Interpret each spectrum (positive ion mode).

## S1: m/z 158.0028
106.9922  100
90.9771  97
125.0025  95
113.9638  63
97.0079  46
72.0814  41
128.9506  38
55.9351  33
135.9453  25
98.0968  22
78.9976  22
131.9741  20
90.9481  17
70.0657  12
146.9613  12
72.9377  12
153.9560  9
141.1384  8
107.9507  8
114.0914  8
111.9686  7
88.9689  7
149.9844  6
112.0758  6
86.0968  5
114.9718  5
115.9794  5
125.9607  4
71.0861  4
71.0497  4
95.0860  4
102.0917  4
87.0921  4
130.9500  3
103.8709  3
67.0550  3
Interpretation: Not annotated. It comes off at 3.3 min.

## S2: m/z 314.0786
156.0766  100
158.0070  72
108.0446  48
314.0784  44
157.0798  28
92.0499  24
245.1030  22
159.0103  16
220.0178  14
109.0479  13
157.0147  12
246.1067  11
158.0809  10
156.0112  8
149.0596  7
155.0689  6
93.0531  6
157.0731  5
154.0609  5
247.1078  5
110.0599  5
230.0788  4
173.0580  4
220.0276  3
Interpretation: Fragments with one fitting formula: 156.0766 C6H10N3O2+, 154.0609 C6H8N3O2+, 108.0446 C6H6NO+, 92.0499 C6H6N+. It comes off at 3.4 min.

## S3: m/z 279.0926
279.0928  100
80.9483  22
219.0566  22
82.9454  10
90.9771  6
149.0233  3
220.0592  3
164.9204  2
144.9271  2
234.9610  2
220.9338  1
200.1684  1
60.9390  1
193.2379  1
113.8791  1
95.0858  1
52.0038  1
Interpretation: Ion formula C18H16OP+; adduct and structure open. A better scan would help confirm this. It comes off at 3.4 min.

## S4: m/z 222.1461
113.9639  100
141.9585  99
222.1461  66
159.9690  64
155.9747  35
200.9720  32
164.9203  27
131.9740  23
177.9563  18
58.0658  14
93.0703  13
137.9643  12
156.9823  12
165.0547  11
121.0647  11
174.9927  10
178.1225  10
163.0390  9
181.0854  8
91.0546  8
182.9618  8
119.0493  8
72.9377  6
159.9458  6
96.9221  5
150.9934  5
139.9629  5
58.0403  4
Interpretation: Ion formula C11H21NNaO2+; adduct and structure open. This ion alone may not settle the call. Some main peaks are unassigned, so the spectrum may be mixed. It comes off at 3.4 min.

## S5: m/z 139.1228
139.1228  100 = C8H15N2+ precursor
74.0970  45 = C4H12N+ (C4H3N lost)
113.9638  12
98.0967  11 = C6H12N+ (C2H3N lost)
70.0658  10 = C4H8N+ (C4H7N lost)
111.9685  10
111.0919  8 = C6H11N2+ (C2H4 lost)
116.9719  7
56.9655  7
96.0812  6 = C6H10N+ (C2H5N lost)
97.0763  6 = C5H9N2+ (C3H6 lost)
80.9483  6
72.9376  5
131.9742  5
97.0651  4
72.0813  3 = C4H10N+ (C4H5N lost)
73.0403  3
81.0704  3 = C6H9+ (C2H6N2 lost)
70.9424  3
124.1122  3
112.9669  3
125.1072  2 = C7H13N2+ (CH2 lost)
81.0340  2
98.0717  2
95.0859  2 = C7H11+ (CH4N2 lost)
98.9618  2
97.9913  2
69.0453  2 = C3H5N2+ (C5H10 lost)
58.0660  2
Interpretation: Ion formula probably C8H15N2+. This spectrum alone may not be enough to confirm it. It comes off at 3.4 min.

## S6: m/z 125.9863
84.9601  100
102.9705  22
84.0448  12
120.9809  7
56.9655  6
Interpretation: Likely calcium adduct ion: CaC3H4NO2+. It comes off at 3.4 min.

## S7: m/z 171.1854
100.1124  100 = C6H14N+ (C4H9N lost)
142.1463  45
113.1075  13 = C6H13N2+ (C4H10 lost)
171.1854  12 = C10H23N2+ precursor
72.0814  8 = C4H10N+ (C6H13N lost)
89.0713  7
101.1157  6
128.1434  6 = C8H18N+ (C2H5N lost)
130.9664  5
148.9768  5
86.0969  5 = C5H12N+ (C5H11N lost)
143.1496  5
88.9530  4
72.0450  4
149.9400  3
Interpretation: Likely formula C10H22N2 ([M+H]+, ion C10H23N2+). It comes off at 3.4 min.
Chance of each structure for C10H22N2 [M+H]+: N,N,N',N'-tetraethylethene-1,2-diamine, CCN(C=CN(CC)CC)CC 0.17; not listed 0.83

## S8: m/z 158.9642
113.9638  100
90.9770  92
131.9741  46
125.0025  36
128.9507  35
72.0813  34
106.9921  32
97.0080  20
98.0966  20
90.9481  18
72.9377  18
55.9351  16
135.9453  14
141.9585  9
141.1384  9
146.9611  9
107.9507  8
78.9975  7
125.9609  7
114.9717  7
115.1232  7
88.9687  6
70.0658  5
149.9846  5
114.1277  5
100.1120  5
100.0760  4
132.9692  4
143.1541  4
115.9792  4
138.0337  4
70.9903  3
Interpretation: Reads as inorganic or metal-containing ion. A better scan would help confirm this. It comes off at 3.5 min.

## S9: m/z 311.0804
311.0802  100 = C12H15N4O4S+ precursor
156.0767  71 = C6H10N3O2+ (piece *Nc1cc(OC)nc(OC)n1)
156.0112  63 = C6H6NO2S+ (piece *S(=O)(=O)c1ccc(N)cc1)
108.0446  26 = C6H6NO+
245.1035  23 = C12H13N4O2+ (H2O2S lost)
85.0290  17 = C4H5O2+
80.9485  16
92.0500  15 = C6H6N+ (piece *c1ccc(N)cc1)
90.9772  12
164.9205  11
157.0800  8
106.9509  8
128.9536  7
157.0152  7
218.0233  7 = C6H8N3O4S+ (piece *S(=O)(=O)Nc1cc(OC)nc(OC)n1)
82.9455  6
284.9779  6
107.9672  5
52.9212  5
98.9054  5
99.0917  4 = C5H11N2+
128.1687  4
62.9824  4
Interpretation: Likely Sulfadimethoxine, COc1cc(NS(=O)(=O)c2ccc(N)cc2)nc(OC)n1 (C12H14N4O4S, [M+H]+). Class: Benzene and substituted derivatives. It comes off at 3.5 min.
Chance of each structure for C12H14N4O4S [M+H]+: Sulfadimethoxine, COc1cc(NS(=O)(=O)c2ccc(N)cc2)nc(OC)n1 0.75; sulphamoprine, COc1cc(OC)nc(NS(=O)(=O)c2ccc(N)cc2)n1 0.10; Sulfadoxine, COc1ncnc(NS(=O)(=O)c2ccc(N)cc2)c1OC 0.08; not listed 0.07

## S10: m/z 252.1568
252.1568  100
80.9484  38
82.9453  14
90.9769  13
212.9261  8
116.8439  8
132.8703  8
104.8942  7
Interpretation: Ion formula C12H23NNaO3+; adduct and structure open. This ion alone may not settle the call. It comes off at 3.5 min.

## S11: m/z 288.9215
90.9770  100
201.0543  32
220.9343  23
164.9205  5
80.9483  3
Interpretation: Reads as inorganic or metal-containing ion. A better scan would help confirm this. It comes off at 3.6 min.

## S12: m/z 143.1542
100.1124  100 = C6H14N+ (C2H5N lost)
114.1153  78
84.9602  63
72.0814  36 = C4H10N+ (C4H9N lost)
121.9662  31
120.0237  18
143.1542  12 = C8H19N2+ precursor
102.9705  11
103.9559  10
85.0765  9 = C4H9N2+ (C4H10 lost)
98.0967  6 = C6H12N+ (C2H7N lost)
101.1156  6
115.1186  5
62.9297  5
98.0603  5
120.9809  4
86.0969  4
Interpretation: Likely formula C8H18N2 ([M+H]+, ion C8H19N2+). It comes off at 3.6 min.

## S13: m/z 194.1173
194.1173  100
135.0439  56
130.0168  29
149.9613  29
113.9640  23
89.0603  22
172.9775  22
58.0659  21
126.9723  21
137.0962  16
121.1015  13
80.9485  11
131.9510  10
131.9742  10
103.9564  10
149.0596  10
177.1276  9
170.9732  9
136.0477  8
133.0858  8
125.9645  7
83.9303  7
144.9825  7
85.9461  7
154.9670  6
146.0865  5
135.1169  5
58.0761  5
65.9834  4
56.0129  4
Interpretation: Ion formula C11H16NO2+; adduct and structure open. A better scan would help confirm this. It comes off at 3.6 min.

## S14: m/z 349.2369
165.0909  100 = C10H13O2+
82.9453  25
90.9772  21
80.9485  15
128.9539  12
74.0970  11
164.9206  6
187.0601  6
170.8133  6
166.0939  6
91.8887  6
278.9182  6
67.9333  5
64.9498  5
50.9016  4
Interpretation: Ion formula probably C21H33O4+. It comes off at 3.6 min.
Chance of each structure for C21H32O4 [M+H]+: 7'-Carboxy-alpha-chromanol, Cc1c(C)c2c(c(C)c1O)CCC(C)(CCCC(C)CCC(=O)O)O2 0.13; not listed 0.87

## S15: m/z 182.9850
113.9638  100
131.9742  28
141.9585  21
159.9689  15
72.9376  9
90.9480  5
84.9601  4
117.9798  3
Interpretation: Reads as inorganic or metal-containing ion. It comes off at 3.6 min.

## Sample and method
Source: Homo sapiens
Acquired on: Q Exactive
Material: blood plasma
Title: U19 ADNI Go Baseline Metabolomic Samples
